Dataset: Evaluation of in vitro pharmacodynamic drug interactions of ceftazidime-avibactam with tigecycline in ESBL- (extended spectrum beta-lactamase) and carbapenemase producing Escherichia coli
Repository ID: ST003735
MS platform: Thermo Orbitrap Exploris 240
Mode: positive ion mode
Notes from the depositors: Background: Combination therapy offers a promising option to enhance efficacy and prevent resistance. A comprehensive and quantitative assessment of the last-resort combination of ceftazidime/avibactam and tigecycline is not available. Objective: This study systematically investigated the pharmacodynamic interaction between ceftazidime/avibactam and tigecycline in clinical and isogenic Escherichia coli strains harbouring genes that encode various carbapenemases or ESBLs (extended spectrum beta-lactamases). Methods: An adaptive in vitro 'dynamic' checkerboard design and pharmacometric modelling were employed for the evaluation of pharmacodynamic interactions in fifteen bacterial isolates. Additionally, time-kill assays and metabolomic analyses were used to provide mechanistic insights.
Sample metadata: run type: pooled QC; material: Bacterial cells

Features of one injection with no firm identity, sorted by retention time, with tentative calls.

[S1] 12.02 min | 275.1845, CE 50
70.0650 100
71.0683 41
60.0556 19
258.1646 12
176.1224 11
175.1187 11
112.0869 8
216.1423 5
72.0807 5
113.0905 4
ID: By mass alone: 112.0869 C5H10N3+, 70.0650 C4H8N+. Often a marker: 70.0650 (proline immonium); isomers are possible. The spectrum may be mixed.

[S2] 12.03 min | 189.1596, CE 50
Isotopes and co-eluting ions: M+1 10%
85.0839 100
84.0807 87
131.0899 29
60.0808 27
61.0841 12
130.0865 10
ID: Ion formula C9H21N2O2+; adduct and structure open. Much of the strong signal is not assigned to this ion.

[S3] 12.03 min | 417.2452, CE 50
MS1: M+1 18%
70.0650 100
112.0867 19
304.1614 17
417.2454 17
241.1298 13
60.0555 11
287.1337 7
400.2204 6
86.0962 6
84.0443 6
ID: Tentatively Arg-Glu-Ile, CCC(C)C(NC(=O)C(CCC(=O)O)NC(=O)C(N)CCCN=C(N)N)C(=O)O or a related isomer (C17H32N6O6, [M+H]+). Estimated probability 0.52.
Assigned peaks: 417.2454 C17H33N6O6+ precursor | 304.1614 C11H22N5O5+ | 241.1298 C10H17N4O3+ | 112.0867 C5H10N3+ | 86.0962 C5H12N+ | 84.0443 C4H6NO+ | 70.0650 C4H8N+
Candidates for C17H32N6O6 [M+H]+, with the chance of each: Arg-Glu-Ile, CCC(C)C(NC(=O)C(CCC(=O)O)NC(=O)C(N)CCCN=C(N)N)C(=O)O 18% | Arg-Glu-Leu, CC(C)CC(NC(=O)C(CCC(=O)O)NC(=O)C(N)CCCN=C(N)N)C(=O)O 11% | not listed 71%

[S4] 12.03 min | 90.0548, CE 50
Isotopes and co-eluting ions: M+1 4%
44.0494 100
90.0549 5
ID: Tentatively Alanine, CC(N)C(=O)O (C3H7NO2, [M+H]+). Estimated probability 0.51.
Assigned peaks: 90.0549 C3H8NO2+ precursor | 44.0494 C2H6N+
Candidates for C3H7NO2 [M+H]+, with the chance of each: Alanine, CC(N)C(=O)O 51% | Sarcosine, CNCC(=O)O 13% | not listed 36%

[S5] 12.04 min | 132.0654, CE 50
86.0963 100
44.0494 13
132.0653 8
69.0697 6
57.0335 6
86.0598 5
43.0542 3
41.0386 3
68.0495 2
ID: Ion formula C5H10NO3+; adduct and structure open. Much of the strong signal is not assigned to this ion. The spectrum may be mixed.

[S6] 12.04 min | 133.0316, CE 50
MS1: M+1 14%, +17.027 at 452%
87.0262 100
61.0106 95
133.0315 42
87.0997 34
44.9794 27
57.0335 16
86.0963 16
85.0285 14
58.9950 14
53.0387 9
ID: Precursor loses CH2O2 to 87.0262, CH4S to 85.0285. By mass alone: 85.0285 C4H5O2+, 57.0335 C3H5O+, 53.0387 C4H5+.

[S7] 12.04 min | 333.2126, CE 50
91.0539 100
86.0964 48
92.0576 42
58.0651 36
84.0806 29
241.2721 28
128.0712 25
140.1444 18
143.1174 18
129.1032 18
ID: Ion formula probably C14H29N4O5+. Estimated probability 0.53. The spectrum may be mixed.
Assigned peaks: 143.1174 C7H15N2O+ | 128.0712 C6H10NO2+ | 91.0539 C7H7+ | 86.0964 C5H12N+ | 84.0806 C5H10N+ | 58.0651 C3H8N+

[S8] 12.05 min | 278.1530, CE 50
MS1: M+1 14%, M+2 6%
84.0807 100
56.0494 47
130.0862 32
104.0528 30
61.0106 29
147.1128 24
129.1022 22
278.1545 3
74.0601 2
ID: Tentatively methionyllysine, CSCCC(N)C(=O)NC(CCCCN)C(=O)O or a related isomer (C11H23N3O3S, [M+H]+). Estimated probability 0.66.
Assigned peaks: 278.1545 C11H24N3O3S+ precursor | 147.1128 C6H15N2O2+ | 130.0862 C6H12NO2+ | 129.1022 C6H13N2O+ | 104.0528 C4H10NS+ | 84.0807 C5H10N+ | 61.0106 C2H5S+ | 56.0494 C3H6N+
Candidates for C11H23N3O3S [M+H]+, with the chance of each: methionyllysine, CSCCC(N)C(=O)NC(CCCCN)C(=O)O 66% | not listed 34%

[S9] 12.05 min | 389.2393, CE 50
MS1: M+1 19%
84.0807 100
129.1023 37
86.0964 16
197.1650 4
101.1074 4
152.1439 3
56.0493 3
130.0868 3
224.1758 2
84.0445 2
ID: Tentatively Lys-Ile-Glu, CCC(C)C(NC(=O)C(N)CCCCN)C(=O)NC(CCC(=O)O)C(=O)O or a related isomer (C17H32N4O6, [M+H]+). Estimated probability 0.51.
Assigned peaks: 197.1650 C11H21N2O+ | 129.1023 C6H13N2O+ | 86.0964 C5H12N+ | 84.0807 C5H10N+
Candidates for C17H32N4O6 [M+H]+, with the chance of each: Lys-Ile-Glu, CCC(C)C(NC(=O)C(N)CCCCN)C(=O)NC(CCC(=O)O)C(=O)O 30% | Lys-Leu-Glu, CC(C)CC(NC(=O)C(N)CCCCN)C(=O)NC(CCC(=O)O)C(=O)O 11% | not listed 59%

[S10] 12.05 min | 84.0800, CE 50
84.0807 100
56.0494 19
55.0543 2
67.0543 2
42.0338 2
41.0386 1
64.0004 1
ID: Precursor loses C2H4 to 56.0494. By mass alone: 67.0543 C5H7+, 56.0494 C3H6N+, 55.0543 C4H7+, 42.0338 C2H4N+, 41.0386 C3H5+. The spectrum may be mixed.

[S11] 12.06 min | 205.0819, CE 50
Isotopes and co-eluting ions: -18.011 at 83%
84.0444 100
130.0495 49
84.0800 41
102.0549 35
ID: C7H13N2O5+; most likely C7H12N2O5 as [M+H]+. No structure assigned. Class: Carboxylic acids and derivatives. Estimated probability 0.79.
Assigned peaks: 130.0495 C5H8NO3+ | 102.0549 C4H8NO2+ | 84.0800 C5H10N+ | 84.0444 C4H6NO+
Candidates for C7H12N2O5 [M+H]+, with the chance of each: glycyl-glutamate, NCC(=O)NC(CCC(=O)O)C(=O)O 30% | NC(CCC(=O)O)C(=O)NCC(=O)O 4% | Glutamylglycine, NC(CCC(=O)NCC(=O)O)C(=O)O 4% | not listed 62%

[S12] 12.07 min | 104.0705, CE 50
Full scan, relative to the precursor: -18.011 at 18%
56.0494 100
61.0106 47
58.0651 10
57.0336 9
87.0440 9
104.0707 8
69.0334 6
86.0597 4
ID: C4H10NO2+; most likely C4H9NO2 as [M+H]+. No structure assigned. Estimated probability 0.86.
Assigned peaks: 104.0707 C4H10NO2+ precursor | 87.0440 C4H7O2+ | 86.0597 C4H8NO+ | 69.0334 C4H5O+ | 58.0651 C3H8N+ | 57.0336 C3H5O+ | 56.0494 C3H6N+
Candidates for C4H9NO2 [M+H]+, with the chance of each: (3-aminooxetan-3-yl)methanol, NC1(CO)COC1 11% | not listed 89%

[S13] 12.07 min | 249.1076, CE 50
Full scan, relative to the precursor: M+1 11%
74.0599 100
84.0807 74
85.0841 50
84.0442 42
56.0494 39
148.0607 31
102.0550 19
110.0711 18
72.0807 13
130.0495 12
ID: Tentatively Thr-Glu, CC(O)C(N)C(=O)NC(CCC(=O)O)C(=O)O or a related isomer (C9H16N2O6, [M+H]+). Estimated probability 0.52.
Assigned peaks: 148.0607 C5H10NO4+ | 130.0495 C5H8NO3+ | 102.0550 C4H8NO2+ | 84.0807 C5H10N+ | 84.0442 C4H6NO+ | 74.0599 C3H8NO+ | 72.0807 C4H10N+ | 56.0494 C3H6N+
Candidates for C9H16N2O6 [M+H]+, with the chance of each: Thr-Glu, CC(O)C(N)C(=O)NC(CCC(=O)O)C(=O)O 52% | gamma-glutamylthreonine, CC(O)C(NC(=O)CCC(N)C(=O)O)C(=O)O 5% | not listed 43%

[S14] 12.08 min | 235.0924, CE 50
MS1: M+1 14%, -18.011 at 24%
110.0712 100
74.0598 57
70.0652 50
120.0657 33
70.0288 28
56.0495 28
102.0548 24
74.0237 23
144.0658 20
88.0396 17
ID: C8H15N2O6+; most likely C8H14N2O6 as [M+H]+. No structure assigned. Estimated probability 0.99.
Assigned peaks: 144.0658 C6H10NO3+ | 120.0657 C4H10NO3+ | 102.0548 C4H8NO2+ | 88.0396 C3H6NO2+ | 74.0598 C3H8NO+ | 74.0237 C2H4NO2+ | 70.0652 C4H8N+ | 70.0288 C3H4NO+ | 56.0495 C3H6N+
Candidates for C8H14N2O6 [M+H]+, with the chance of each: beta-aspartyl-threonine, CC(O)C(NC(=O)CC(N)C(=O)O)C(=O)O 35% | aspartylthreonine, CC(O)C(NC(=O)C(N)CC(=O)O)C(=O)O 6% | not listed 59%

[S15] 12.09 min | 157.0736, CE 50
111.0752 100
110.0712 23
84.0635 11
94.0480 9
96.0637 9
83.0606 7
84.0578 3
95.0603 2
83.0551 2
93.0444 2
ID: By mass alone: 110.0712 C5H8N3+, 83.0606 C4H7N2+. Often a marker: 110.0712 (histidine immonium); isomers are possible. The spectrum may be mixed.

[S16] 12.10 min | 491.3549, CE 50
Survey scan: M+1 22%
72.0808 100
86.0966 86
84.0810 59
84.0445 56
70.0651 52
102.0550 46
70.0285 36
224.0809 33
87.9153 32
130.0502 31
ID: Tentatively Lysylvaline, CC(C)C(NC(=O)C(N)CCCCN)C(=O)O or a related isomer (C11H23N3O3, [2M+H]+). Class: Carboxylic acids and derivatives. This ion alone may not settle the call. Estimated probability 0.54.
Assigned peaks: 224.0809 C13H10N3O+ | 130.0502 C5H8NO3+ | 102.0550 C4H8NO2+ | 86.0966 C5H12N+ | 84.0810 C5H10N+ | 84.0445 C4H6NO+ | 72.0808 C4H10N+ | 70.0651 C4H8N+ | 70.0285 C3H4NO+

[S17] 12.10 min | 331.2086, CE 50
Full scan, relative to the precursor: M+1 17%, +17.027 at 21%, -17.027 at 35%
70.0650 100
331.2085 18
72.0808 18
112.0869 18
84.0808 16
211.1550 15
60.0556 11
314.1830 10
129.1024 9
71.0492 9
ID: Tentatively Arg-Val-Gly, CC(C)C(NC(=O)C(N)CCCN=C(N)N)C(=O)NCC(=O)O or a related isomer (C13H26N6O4, [M+H]+). Class: Carboxylic acids and derivatives. Estimated probability 0.51.
Assigned peaks: 331.2085 C13H27N6O4+ precursor | 211.1550 C10H19N4O+ | 129.1024 C6H13N2O+ | 112.0869 C5H10N3+ | 84.0808 C5H10N+ | 72.0808 C4H10N+ | 71.0492 C4H7O+ | 70.0650 C4H8N+
Candidates for C13H26N6O4 [M+H]+, with the chance of each: Arg-Val-Gly, CC(C)C(NC(=O)C(N)CCCN=C(N)N)C(=O)NCC(=O)O 40% | not listed 60%

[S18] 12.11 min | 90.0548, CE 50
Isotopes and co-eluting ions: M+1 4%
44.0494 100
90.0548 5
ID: Tentatively Alanine, CC(N)C(=O)O (C3H7NO2, [M+H]+). Estimated probability 0.51.
Assigned peaks: 90.0548 C3H8NO2+ precursor | 44.0494 C2H6N+
Candidates for C3H7NO2 [M+H]+, with the chance of each: Alanine, CC(N)C(=O)O 51% | Sarcosine, CNCC(=O)O 13% | not listed 36%

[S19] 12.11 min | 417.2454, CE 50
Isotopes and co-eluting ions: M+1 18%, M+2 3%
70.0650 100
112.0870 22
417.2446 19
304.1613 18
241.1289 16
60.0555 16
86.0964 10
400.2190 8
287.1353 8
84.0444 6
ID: Tentatively Arg-Glu-Ile, CCC(C)C(NC(=O)C(CCC(=O)O)NC(=O)C(N)CCCN=C(N)N)C(=O)O or a related isomer (C17H32N6O6, [M+H]+). Class: Polypeptides. Estimated probability 0.52.
Assigned peaks: 417.2446 C17H33N6O6+ precursor | 400.2190 C17H30N5O6+ | 304.1613 C11H22N5O5+ | 287.1353 C11H19N4O5+ | 241.1289 C10H17N4O3+ | 112.0870 C5H10N3+ | 86.0964 C5H12N+ | 84.0444 C4H6NO+ | 70.0650 C4H8N+
Candidates for C17H32N6O6 [M+H]+, with the chance of each: Arg-Glu-Ile, CCC(C)C(NC(=O)C(CCC(=O)O)NC(=O)C(N)CCCN=C(N)N)C(=O)O 18% | Arg-Glu-Leu, CC(C)CC(NC(=O)C(CCC(=O)O)NC(=O)C(N)CCCN=C(N)N)C(=O)O 11% | not listed 71%

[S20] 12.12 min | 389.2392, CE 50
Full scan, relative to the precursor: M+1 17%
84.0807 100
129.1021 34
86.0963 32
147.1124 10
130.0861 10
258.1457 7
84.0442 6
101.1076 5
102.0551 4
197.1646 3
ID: Tentatively Lys-Ile-Glu, CCC(C)C(NC(=O)C(N)CCCCN)C(=O)NC(CCC(=O)O)C(=O)O or a related isomer (C17H32N4O6, [M+H]+). Class: Polypeptides. Estimated probability 0.51.
Assigned peaks: 147.1124 C6H15N2O2+ | 130.0861 C6H12NO2+ | 129.1021 C6H13N2O+ | 102.0551 C4H8NO2+ | 101.1076 C5H13N2+ | 86.0963 C5H12N+ | 84.0807 C5H10N+ | 84.0442 C4H6NO+
Candidates for C17H32N4O6 [M+H]+, with the chance of each: Lys-Ile-Glu, CCC(C)C(NC(=O)C(N)CCCCN)C(=O)NC(CCC(=O)O)C(=O)O 30% | Lys-Leu-Glu, CC(C)CC(NC(=O)C(N)CCCCN)C(=O)NC(CCC(=O)O)C(=O)O 11% | not listed 59%

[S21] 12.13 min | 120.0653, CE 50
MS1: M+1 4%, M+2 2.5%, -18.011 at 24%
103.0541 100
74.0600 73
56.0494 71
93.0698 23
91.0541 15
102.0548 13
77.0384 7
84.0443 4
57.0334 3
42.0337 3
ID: Ion formula C4H10NO3+; adduct and structure open. Estimated probability 1.00.
Assigned peaks: 102.0548 C4H8NO2+ | 84.0443 C4H6NO+ | 74.0600 C3H8NO+ | 56.0494 C3H6N+

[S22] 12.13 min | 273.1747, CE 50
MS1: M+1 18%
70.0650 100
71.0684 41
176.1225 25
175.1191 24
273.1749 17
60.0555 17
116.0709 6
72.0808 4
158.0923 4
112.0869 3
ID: C11H22N5O3+; most likely C11H21N5O3 as [M+H]+. No structure assigned. What was isolated is the M+1 isotope of that ion. Estimated probability 0.93.

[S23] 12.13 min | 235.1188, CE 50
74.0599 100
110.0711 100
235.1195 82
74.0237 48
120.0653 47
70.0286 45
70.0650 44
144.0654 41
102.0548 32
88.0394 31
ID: Likely Cyclo(his-pro), O=C1C(Cc2cnc[nH]2)N=C(O)C2CCCN12 (C11H14N4O2, [M+H]+). Estimated probability 0.70. The spectrum may be mixed.
Assigned peaks: 235.1195 C11H15N4O2+ precursor | 110.0711 C5H8N3+ histidine immonium | 102.0548 C4H8NO2+ | 88.0394 C3H6NO2+ | 74.0599 C3H8NO+ | 74.0237 C2H4NO2+ | 70.0650 C4H8N+ pyrrolinium (proline/pyrrolidine immonium) | 70.0286 C3H4NO+
Candidates for C11H14N4O2 [M+H]+, with the chance of each: Cyclo(his-pro), O=C1C(Cc2cnc[nH]2)N=C(O)C2CCCN12 70% | CC1CC2NC(=O)C(Cc3cnc[nH]3)N2C1=O (in silico) 4% | not listed 26%

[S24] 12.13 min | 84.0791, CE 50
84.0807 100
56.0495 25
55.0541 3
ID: C5H10N+; most likely C5H9N as [M+H]+. No structure assigned. Estimated probability 0.87. The spectrum may be mixed.
Assigned peaks: 84.0807 C5H10N+ precursor | 56.0495 C3H6N+ | 55.0541 C4H7+
Candidates for C5H9N [M+H]+, with the chance of each: Pentanenitrile, CCCCC#N 11% | 2-ethyl-3-methyl-2H-azirine, CCC1N=C1C 5% | 2-Methylbutyronitrile, CCC(C)C#N 5% | not listed 79%

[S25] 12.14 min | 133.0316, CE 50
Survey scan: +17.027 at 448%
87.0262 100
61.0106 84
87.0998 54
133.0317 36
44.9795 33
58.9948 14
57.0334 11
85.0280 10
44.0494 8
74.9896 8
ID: C5H9O2S+; most likely C5H8O2S as [M+H]+. No structure assigned. Estimated probability 0.72.
Assigned peaks: 133.0317 C5H9O2S+ precursor | 87.0262 C4H7S+ | 85.0280 C4H5O2+ | 74.9896 C2H3OS+ | 61.0106 C2H5S+ | 58.9948 C2H3S+ | 57.0334 C3H5O+ | 44.9795 CHS+
Candidates for C5H8O2S [M+H]+, with the chance of each: 3-methylsulfanyloxolan-2-one, CSC1CCOC1=O 19% | not listed 81%

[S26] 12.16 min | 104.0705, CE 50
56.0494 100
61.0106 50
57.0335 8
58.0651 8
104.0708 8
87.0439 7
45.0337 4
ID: C4H10NO2+; most likely C4H9NO2 as [M+H]+. No structure assigned. Estimated probability 0.86.
Assigned peaks: 104.0708 C4H10NO2+ precursor | 87.0439 C4H7O2+ | 58.0651 C3H8N+ | 57.0335 C3H5O+ | 56.0494 C3H6N+
Candidates for C4H9NO2 [M+H]+, with the chance of each: (3-aminooxetan-3-yl)methanol, NC1(CO)COC1 11% | not listed 89%

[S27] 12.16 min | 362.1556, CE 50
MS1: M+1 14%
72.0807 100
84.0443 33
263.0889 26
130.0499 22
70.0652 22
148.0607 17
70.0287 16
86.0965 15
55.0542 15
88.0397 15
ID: Tentatively Val-Asp-Glu, CC(C)C(N)C(=O)NC(CC(=O)O)C(=O)NC(CCC(=O)O)C(=O)O or a related isomer (C14H23N3O8, [M+H]+). Estimated probability 0.52.
Assigned peaks: 263.0889 C12H13N3O4+• | 148.0607 C5H10NO4+ | 130.0499 C5H8NO3+ | 88.0397 C3H6NO2+ | 86.0965 C5H12N+ | 84.0443 C4H6NO+ | 72.0807 C4H10N+ | 70.0652 C4H8N+ | 70.0287 C3H4NO+ | 55.0542 C4H7+
Candidates for C14H23N3O8 [M+H]+, with the chance of each: Val-Asp-Glu, CC(C)C(N)C(=O)NC(CC(=O)O)C(=O)NC(CCC(=O)O)C(=O)O 26% | CC(C)C(N)C(=O)NC(CC(=O)NC(CCC(=O)O)C(=O)O)C(=O)O (in silico) 4% | not listed 70%

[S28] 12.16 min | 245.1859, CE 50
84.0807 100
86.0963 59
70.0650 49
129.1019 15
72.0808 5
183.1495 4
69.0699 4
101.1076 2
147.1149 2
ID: By mass alone: 129.1019 C6H13N2O+, 86.0963 C5H12N+, 84.0807 C5H10N+, 72.0808 C4H10N+, 70.0650 C4H8N+. Often a marker: 86.0963 (leucine or isoleucine immonium), 84.0807 (lysine or pipecolate immonium), 70.0650 (proline immonium); isomers are possible. The spectrum may be mixed.

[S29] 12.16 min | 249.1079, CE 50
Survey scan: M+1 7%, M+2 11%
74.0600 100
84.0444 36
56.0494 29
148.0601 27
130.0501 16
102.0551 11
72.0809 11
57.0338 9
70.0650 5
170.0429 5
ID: Likely Thr-Glu, CC(O)C(N)C(=O)NC(CCC(=O)O)C(=O)O or a close isomer (C9H16N2O6, [M+H]+). Class: Carboxylic acids and derivatives. Estimated probability 0.72.
Assigned peaks: 148.0601 C5H10NO4+ | 130.0501 C5H8NO3+ | 102.0551 C4H8NO2+ | 84.0444 C4H6NO+ | 74.0600 C3H8NO+ | 72.0809 C4H10N+ | 70.0650 C4H8N+ | 57.0338 C3H5O+ | 56.0494 C3H6N+
Candidates for C9H16N2O6 [M+H]+, with the chance of each: Thr-Glu, CC(O)C(N)C(=O)NC(CCC(=O)O)C(=O)O 72% | not listed 28%

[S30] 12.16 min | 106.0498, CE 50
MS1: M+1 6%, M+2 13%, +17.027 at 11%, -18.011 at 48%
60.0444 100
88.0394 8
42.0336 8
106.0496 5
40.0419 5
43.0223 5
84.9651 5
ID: Likely SERINE, NC(CO)C(=O)O (C3H7NO3, [M+H]+). Estimated probability 0.72.
Assigned peaks: 106.0496 C3H8NO3+ precursor | 88.0394 C3H6NO2+ | 60.0444 C2H6NO+ | 42.0336 C2H4N+
Candidates for C3H7NO3 [M+H]+, with the chance of each: SERINE, NC(CO)C(=O)O 72% | not listed 28%

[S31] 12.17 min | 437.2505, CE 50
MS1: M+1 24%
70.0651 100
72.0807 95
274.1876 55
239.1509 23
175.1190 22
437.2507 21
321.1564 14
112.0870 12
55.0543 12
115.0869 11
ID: Tentatively Val-Arg-Tyr, CC(C)C(N)C(=O)NC(CCCN=C(N)N)C(=O)NC(Cc1ccc(O)cc1)C(=O)O or a related isomer (C20H32N6O5, [M+H]+). Estimated probability 0.52.
Assigned peaks: 437.2507 C20H33N6O5+ precursor | 321.1564 C15H21N4O4+ | 274.1876 C11H24N5O3+ | 239.1509 C11H19N4O2+ | 175.1190 C6H15N4O2+ | 115.0869 C5H11N2O+ | 112.0870 C5H10N3+ | 72.0807 C4H10N+ | 70.0651 C4H8N+ | 55.0543 C4H7+
Candidates for C20H32N6O5 [M+H]+, with the chance of each: Val-Arg-Tyr, CC(C)C(N)C(=O)NC(CCCN=C(N)N)C(=O)NC(Cc1ccc(O)cc1)C(=O)O 29% | not listed 71%

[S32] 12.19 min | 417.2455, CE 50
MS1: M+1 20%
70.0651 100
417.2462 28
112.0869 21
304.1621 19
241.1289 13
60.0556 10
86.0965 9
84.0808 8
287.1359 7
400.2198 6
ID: Tentatively Arg-Glu-Ile, CCC(C)C(NC(=O)C(CCC(=O)O)NC(=O)C(N)CCCN=C(N)N)C(=O)O or a related isomer (C17H32N6O6, [M+H]+). Class: Polypeptides. Estimated probability 0.52.
Assigned peaks: 417.2462 C17H33N6O6+ precursor | 400.2198 C17H30N5O6+ | 304.1621 C11H22N5O5+ | 241.1289 C10H17N4O3+ | 112.0869 C5H10N3+ | 86.0965 C5H12N+ | 84.0808 C5H10N+ | 70.0651 C4H8N+
Candidates for C17H32N6O6 [M+H]+, with the chance of each: Arg-Glu-Ile, CCC(C)C(NC(=O)C(CCC(=O)O)NC(=O)C(N)CCCN=C(N)N)C(=O)O 18% | Arg-Glu-Leu, CC(C)CC(NC(=O)C(CCC(=O)O)NC(=O)C(N)CCCN=C(N)N)C(=O)O 11% | not listed 71%

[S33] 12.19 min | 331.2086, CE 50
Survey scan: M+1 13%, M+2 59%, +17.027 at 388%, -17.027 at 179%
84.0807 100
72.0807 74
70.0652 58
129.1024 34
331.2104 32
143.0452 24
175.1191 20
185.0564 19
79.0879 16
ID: C13H27N6O4+; most likely C13H26N6O4 as [M+H]+. No structure assigned. Estimated probability 0.78.
Assigned peaks: 331.2104 C13H27N6O4+ precursor | 185.0564 C7H9N2O4+ | 175.1191 C6H15N4O2+ | 143.0452 C5H7N2O3+ | 129.1024 C6H13N2O+ | 84.0807 C5H10N+ | 72.0807 C4H10N+ | 70.0652 C4H8N+
Candidates for C13H26N6O4 [M+H]+, with the chance of each: Arg-Val-Gly, CC(C)C(NC(=O)C(N)CCCN=C(N)N)C(=O)NCC(=O)O 10% | not listed 90%

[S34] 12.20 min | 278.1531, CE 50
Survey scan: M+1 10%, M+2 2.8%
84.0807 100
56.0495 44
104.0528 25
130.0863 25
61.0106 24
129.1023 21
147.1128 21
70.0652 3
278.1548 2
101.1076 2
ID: Tentatively methionyllysine, CSCCC(N)C(=O)NC(CCCCN)C(=O)O or a related isomer (C11H23N3O3S, [M+H]+). Class: Carboxylic acids and derivatives. Estimated probability 0.66.
Assigned peaks: 278.1548 C11H24N3O3S+ precursor | 147.1128 C6H15N2O2+ | 130.0863 C6H12NO2+ | 129.1023 C6H13N2O+ | 104.0528 C4H10NS+ | 84.0807 C5H10N+ | 61.0106 C2H5S+ | 56.0495 C3H6N+
Candidates for C11H23N3O3S [M+H]+, with the chance of each: methionyllysine, CSCCC(N)C(=O)NC(CCCCN)C(=O)O 66% | not listed 34%
